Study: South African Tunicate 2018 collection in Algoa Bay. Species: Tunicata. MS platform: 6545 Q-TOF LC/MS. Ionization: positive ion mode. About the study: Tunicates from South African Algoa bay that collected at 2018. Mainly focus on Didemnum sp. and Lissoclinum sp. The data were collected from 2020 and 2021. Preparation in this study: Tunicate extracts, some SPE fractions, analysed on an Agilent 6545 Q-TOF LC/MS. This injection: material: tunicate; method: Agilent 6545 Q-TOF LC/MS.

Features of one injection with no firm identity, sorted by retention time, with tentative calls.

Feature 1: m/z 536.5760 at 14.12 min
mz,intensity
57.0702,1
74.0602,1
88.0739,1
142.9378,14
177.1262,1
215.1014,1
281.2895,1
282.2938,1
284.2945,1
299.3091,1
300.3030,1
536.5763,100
Fragment formulas: 284.2945 C18H38NO+, 74.0602 C3H8NO+, 57.0702 C4H9+. Tentative composition C36H74NO+.

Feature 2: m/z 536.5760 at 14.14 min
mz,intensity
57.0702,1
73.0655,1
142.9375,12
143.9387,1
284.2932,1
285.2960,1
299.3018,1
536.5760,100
Tentative composition C36H74NO+.

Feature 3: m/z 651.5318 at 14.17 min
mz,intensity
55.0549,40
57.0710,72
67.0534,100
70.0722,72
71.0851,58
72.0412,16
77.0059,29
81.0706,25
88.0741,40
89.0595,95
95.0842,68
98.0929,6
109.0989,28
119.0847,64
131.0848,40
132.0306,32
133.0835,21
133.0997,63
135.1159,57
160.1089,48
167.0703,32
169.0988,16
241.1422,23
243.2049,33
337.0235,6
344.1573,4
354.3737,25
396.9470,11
By mass alone: 95.0842 C7H11+, 89.0595 C4H9O2+, 67.0534 C5H7+.

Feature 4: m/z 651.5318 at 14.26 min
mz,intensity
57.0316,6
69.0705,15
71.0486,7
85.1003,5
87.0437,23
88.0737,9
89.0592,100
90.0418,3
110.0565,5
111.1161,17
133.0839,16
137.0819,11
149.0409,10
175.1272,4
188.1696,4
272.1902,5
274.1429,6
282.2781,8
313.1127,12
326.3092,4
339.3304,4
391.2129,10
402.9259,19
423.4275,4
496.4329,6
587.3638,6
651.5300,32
By mass alone: 111.1161 C8H15+, 89.0592 C4H9O2+, 87.0437 C4H7O2+.

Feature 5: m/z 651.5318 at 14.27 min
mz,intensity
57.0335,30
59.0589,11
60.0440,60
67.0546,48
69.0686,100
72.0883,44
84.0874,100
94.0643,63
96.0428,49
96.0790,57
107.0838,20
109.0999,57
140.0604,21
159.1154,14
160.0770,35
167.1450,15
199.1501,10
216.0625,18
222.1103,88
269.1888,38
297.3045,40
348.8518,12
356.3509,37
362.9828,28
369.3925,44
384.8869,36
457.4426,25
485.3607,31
By mass alone: 109.0999 C8H13+, 94.0643 C6H8N+, 60.0440 C2H6NO+.

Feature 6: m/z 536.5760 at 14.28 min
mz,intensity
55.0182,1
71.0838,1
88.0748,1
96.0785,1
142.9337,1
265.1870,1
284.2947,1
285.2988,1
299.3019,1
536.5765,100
[M+H]+ of C36H73NO; a weak lead is N-octadecyloctadecanamide, CCCCCCCCCCCCCCCCCCNC(=O)CCCCCCCCCCCCCCCCC or something close to it.

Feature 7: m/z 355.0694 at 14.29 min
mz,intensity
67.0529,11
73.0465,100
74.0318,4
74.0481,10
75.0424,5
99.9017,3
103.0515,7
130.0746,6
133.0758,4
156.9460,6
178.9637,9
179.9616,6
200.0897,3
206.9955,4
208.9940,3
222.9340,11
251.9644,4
Likely siloxane background ion.

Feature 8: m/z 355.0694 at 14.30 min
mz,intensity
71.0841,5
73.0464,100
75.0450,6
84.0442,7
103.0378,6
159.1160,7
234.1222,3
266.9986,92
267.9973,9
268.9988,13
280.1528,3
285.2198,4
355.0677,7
Likely siloxane background ion.

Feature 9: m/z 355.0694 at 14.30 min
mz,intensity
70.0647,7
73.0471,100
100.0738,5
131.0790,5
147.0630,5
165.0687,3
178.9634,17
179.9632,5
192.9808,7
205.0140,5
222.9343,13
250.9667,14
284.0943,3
Likely siloxane background ion.

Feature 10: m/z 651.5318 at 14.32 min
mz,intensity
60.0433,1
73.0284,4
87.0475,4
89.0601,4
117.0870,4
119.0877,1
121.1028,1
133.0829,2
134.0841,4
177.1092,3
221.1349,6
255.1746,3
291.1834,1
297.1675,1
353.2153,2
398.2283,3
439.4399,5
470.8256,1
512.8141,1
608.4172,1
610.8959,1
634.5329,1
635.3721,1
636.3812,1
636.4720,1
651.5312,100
Tentative composition C43H71O4+. A better scan would help confirm this.

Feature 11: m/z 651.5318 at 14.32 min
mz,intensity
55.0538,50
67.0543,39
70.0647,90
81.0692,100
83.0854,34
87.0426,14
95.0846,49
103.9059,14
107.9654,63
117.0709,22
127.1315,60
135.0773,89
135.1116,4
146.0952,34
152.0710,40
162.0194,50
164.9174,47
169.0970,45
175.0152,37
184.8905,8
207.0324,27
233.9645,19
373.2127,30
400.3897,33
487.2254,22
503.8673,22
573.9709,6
By mass alone: 81.0692 C6H9+, 70.0647 C4H8N+, 55.0538 C4H7+.

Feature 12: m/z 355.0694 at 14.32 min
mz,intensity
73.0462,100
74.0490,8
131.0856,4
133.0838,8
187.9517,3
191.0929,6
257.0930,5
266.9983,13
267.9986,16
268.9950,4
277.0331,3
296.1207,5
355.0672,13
Likely siloxane background ion.

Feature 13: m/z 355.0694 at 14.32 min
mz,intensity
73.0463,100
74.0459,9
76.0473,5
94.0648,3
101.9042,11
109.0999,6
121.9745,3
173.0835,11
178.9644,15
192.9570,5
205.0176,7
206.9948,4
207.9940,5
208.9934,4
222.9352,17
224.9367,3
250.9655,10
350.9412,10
Likely siloxane background ion.

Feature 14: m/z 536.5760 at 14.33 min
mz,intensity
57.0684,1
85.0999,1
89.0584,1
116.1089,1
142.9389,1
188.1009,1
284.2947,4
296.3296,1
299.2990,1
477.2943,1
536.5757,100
Fragment formulas: 296.3296 C20H42N+, 284.2947 C18H38NO+, 85.0999 C6H13+. Tentative composition C36H74NO+.

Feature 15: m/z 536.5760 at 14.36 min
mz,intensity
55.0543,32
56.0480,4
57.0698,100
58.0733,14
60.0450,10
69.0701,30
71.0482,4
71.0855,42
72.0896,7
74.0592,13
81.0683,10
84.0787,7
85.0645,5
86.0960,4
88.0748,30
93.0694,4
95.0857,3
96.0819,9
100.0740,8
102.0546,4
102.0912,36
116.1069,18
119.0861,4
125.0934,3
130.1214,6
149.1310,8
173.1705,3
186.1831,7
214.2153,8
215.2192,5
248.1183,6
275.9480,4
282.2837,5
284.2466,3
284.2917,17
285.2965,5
Tentative composition C36H74NO+.
Structure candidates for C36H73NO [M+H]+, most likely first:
- hexatriacontanamide, CCCCCCCCCCCCCCCCCCCCCCCCCCCCCCCCCCCC(N)=O 0.07
- N-octadecyloctadecanamide, CCCCCCCCCCCCCCCCCCNC(=O)CCCCCCCCCCCCCCCCC 0.05
- none of these 0.88
